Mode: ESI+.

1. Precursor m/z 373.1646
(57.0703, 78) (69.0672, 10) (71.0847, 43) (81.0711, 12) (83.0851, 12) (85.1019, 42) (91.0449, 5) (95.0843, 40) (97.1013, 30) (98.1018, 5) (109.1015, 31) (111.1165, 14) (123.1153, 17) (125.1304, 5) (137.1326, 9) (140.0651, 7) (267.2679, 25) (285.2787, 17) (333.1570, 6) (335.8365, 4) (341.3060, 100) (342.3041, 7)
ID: Ion formula probably C19H26NaO6+. The call may need more than this one scan. (p = 0.54). Retention time: 19.4 min.
Peaks: 57.0703 C4H9+; 71.0847 C5H11+; 83.0851 C6H11+; 85.1019 C6H13+; 95.0843 C7H11+; 97.1013 C7H13+; 109.1015 C8H13+; 111.1165 C8H15+; 137.1326 C10H17+

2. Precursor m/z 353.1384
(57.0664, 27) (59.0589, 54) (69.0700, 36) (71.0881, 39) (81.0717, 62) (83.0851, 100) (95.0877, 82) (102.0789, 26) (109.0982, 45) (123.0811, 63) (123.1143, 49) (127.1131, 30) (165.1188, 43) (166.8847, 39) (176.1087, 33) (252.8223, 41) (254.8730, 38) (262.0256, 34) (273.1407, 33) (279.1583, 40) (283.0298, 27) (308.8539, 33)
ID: Small ions: 83.0851 C6H11+, 69.0700 C5H9+. Formula: undetermined. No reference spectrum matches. Retention time: 19.6 min.

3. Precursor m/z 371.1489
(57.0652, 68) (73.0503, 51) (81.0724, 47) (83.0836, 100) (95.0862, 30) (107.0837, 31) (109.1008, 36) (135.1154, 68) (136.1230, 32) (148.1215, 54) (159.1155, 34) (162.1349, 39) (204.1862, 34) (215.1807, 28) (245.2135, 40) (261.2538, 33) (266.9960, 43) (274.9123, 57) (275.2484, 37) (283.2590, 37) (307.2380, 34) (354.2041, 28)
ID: Small ions: 109.1008 C8H13+, 95.0862 C7H11+. Formula: undetermined. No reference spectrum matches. Retention time: 19.5 min.

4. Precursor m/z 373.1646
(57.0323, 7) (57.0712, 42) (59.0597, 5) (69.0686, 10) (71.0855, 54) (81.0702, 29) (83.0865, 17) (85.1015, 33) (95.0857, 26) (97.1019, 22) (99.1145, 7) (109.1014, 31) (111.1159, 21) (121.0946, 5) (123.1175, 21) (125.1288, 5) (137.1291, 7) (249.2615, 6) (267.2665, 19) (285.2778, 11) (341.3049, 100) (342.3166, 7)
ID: Small ions: 111.1159 C8H15+, 109.1014 C8H13+, 97.1019 C7H13+, 95.0857 C7H11+, 85.1015 C6H13+, 81.0702 C6H9+, 71.0855 C5H11+, 59.0597 C2H7N2+, 57.0323 C3H5O+. Formula: undetermined. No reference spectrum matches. Retention time: 19.5 min.

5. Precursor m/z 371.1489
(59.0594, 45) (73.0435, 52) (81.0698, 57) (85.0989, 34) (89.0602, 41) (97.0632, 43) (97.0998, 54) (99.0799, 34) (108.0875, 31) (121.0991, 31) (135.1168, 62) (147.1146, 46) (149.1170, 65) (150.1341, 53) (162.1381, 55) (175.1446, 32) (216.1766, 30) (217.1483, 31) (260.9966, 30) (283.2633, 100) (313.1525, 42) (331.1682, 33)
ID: Small ions: 149.1170 C7H17O3+, 135.1168 C10H15+, 89.0602 C4H9O2+, 81.0698 C6H9+, 59.0594 C2H7N2+. Possible markers: 89.0602 (polyethylene glycol unit). Formula: undetermined. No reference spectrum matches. Retention time: 19.7 min.

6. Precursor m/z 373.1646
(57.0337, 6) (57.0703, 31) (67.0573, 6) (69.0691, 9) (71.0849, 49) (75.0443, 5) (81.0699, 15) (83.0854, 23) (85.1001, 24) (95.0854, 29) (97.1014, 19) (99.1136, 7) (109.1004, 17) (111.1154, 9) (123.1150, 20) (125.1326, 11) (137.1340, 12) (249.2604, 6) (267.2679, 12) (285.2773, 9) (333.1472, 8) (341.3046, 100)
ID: Small ions: 125.1326 C9H17+, 109.1004 C8H13+, 97.1014 C7H13+, 95.0854 C7H11+, 85.1001 C6H13+, 83.0854 C6H11+, 81.0699 C6H9+, 75.0443 C3H7O2+, 71.0849 C5H11+, 69.0691 C5H9+, 57.0703 C4H9+, 57.0337 C3H5O+. Formula: undetermined. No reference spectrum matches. Retention time: 19.5 min.

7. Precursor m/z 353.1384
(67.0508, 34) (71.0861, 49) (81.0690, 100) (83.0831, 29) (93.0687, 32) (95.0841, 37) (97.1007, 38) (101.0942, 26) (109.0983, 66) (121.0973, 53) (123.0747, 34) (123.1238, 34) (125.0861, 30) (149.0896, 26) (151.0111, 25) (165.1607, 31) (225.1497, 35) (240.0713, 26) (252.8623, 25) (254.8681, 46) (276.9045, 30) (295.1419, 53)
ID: Ion formula probably C21H21O5+. Much of the strong signal is not assigned to this ion. Retention time: 19.7 min.

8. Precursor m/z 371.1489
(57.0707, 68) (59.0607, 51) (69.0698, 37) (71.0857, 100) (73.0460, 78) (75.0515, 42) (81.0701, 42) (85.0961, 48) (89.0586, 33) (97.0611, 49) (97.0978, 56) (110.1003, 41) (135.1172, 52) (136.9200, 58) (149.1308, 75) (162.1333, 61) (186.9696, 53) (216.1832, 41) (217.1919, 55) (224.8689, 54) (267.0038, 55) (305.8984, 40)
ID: Small ions: 135.1172 C10H15+, 89.0586 C4H9O2+, 81.0701 C6H9+, 71.0857 C5H11+, 69.0698 C5H9+, 59.0607 C2H7N2+, 57.0707 C4H9+. Possible markers: 89.0586 (polyethylene glycol unit). Formula: undetermined. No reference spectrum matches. Retention time: 19.4 min.

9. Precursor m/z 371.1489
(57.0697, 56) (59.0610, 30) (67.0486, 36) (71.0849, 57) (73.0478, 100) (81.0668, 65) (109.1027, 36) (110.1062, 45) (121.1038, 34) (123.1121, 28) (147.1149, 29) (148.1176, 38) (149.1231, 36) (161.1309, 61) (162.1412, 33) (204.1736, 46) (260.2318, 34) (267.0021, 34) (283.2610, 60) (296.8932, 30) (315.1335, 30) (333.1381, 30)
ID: Small ions: 71.0849 C5H11+, 59.0610 C2H7N2+, 57.0697 C4H9+. Formula: undetermined. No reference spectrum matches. Retention time: 19.6 min.

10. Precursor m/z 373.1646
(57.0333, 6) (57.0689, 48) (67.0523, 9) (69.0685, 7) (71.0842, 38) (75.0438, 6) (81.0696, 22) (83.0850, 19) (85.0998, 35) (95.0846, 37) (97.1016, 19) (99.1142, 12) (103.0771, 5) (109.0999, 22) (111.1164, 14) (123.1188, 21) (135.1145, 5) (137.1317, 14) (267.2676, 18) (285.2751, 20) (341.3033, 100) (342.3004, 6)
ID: Small ions: 137.1317 C10H17+, 111.1164 C8H15+, 97.1016 C7H13+, 95.0846 C7H11+, 83.0850 C6H11+, 81.0696 C6H9+, 75.0438 C3H7O2+, 57.0689 C4H9+, 57.0333 C3H5O+. Formula: undetermined. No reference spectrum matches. Retention time: 19.6 min.

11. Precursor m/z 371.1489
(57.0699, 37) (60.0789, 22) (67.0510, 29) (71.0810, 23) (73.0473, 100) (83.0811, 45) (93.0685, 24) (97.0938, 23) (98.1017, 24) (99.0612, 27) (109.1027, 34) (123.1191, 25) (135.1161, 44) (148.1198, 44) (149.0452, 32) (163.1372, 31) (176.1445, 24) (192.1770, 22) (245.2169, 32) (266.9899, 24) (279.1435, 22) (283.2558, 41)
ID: Small ions: 135.1161 C10H15+, 57.0699 C4H9+. Formula: undetermined. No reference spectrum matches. Retention time: 19.5 min.

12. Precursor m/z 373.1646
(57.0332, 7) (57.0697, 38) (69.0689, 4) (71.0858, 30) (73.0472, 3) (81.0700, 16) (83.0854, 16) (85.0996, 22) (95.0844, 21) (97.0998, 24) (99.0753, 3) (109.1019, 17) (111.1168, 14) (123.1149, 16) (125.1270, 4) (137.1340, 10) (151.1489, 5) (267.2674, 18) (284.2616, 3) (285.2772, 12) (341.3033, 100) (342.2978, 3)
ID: Small ions: 111.1168 C8H15+, 109.1019 C8H13+, 95.0844 C7H11+, 83.0854 C6H11+, 81.0700 C6H9+, 71.0858 C5H11+, 57.0697 C4H9+, 57.0332 C3H5O+. Formula: undetermined. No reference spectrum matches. Retention time: 19.7 min.

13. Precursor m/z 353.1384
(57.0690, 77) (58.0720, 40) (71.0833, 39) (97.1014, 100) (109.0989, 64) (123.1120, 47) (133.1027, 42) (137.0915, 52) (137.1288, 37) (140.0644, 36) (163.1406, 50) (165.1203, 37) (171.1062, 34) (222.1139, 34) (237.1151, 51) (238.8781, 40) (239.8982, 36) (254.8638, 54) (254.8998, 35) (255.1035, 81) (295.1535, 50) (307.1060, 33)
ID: Ion formula probably C21H21O5+. Much of the strong signal is not assigned to this ion. Retention time: 19.6 min.

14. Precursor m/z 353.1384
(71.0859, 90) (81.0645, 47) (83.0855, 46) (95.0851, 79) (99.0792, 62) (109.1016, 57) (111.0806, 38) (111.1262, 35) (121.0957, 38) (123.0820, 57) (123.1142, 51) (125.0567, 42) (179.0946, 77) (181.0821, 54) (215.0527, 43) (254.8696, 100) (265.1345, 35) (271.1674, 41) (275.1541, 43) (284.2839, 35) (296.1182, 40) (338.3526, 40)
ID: Small ions: 111.0806 C7H11O+, 109.1016 C8H13+, 95.0851 C7H11+, 83.0855 C6H11+, 71.0859 C5H11+. Formula: undetermined. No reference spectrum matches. Retention time: 19.4 min.

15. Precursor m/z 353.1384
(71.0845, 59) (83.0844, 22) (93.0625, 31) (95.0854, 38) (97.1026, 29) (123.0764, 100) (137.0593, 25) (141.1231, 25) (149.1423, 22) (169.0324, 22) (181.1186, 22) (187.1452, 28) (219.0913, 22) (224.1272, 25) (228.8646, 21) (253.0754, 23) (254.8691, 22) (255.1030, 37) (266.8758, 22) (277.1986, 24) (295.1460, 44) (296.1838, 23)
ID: Small ions: 95.0854 C7H11+, 83.0844 C6H11+, 71.0845 C5H11+. Formula: undetermined. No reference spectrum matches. Retention time: 19.4 min.

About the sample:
Sample origin: Homo sapiens
Instrument: 6520 Quadrupole Time-of-Flight LC/MS
Preparation in this study: Curcumin incubated with human liver microsomes in vitro; analysed by LC-QTOF MS on an Agilent 6520.
Study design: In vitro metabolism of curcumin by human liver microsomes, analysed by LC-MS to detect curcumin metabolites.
Material: human liver microsomes
Treatment: curcumin
Setting: in vitro incubation
Project: curcumin metabolite by human liver microsomes in vitro
Tags: curcumin, metabolite
